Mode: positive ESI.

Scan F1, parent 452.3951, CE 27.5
65.999:30 89.060:100 133.086:47 145.123:59[C8H17O2+] 155.071:57[C8H11O3+] 163.133:78[C8H19O3+] 217.107:27 239.150:31[C10H23O6+] 255.160:15 317.197:31
ID: Ion formula probably C24H54NO6+. Estimated probability 0.80. The spectrum may be mixed. Elutes at 3.6 min.

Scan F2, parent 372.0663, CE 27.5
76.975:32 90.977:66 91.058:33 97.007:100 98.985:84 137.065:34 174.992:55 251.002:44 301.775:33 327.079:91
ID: Likely inorganic or metal-containing ion. A better scan would help confirm this. Estimated probability 0.78. The spectrum may be mixed. Elutes at 3.6 min.

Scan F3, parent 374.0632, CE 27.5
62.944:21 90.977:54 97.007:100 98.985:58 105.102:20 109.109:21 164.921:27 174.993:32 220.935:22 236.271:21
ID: Likely inorganic or metal-containing ion. A better scan would help confirm this. Estimated probability 0.78. The spectrum may be mixed. Elutes at 3.6 min.

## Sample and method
Sample origin: Homo sapiens
Instrument: Thermo Q Exactive Orbitrap
This injection: treatment: adipogenic differentiation cocktail; method: ACN phase; reversed phase C18; positive mode; extract: ACN phase; strain: TERT-hWA; time: day 12; material: Adipocyte spheroids
Project: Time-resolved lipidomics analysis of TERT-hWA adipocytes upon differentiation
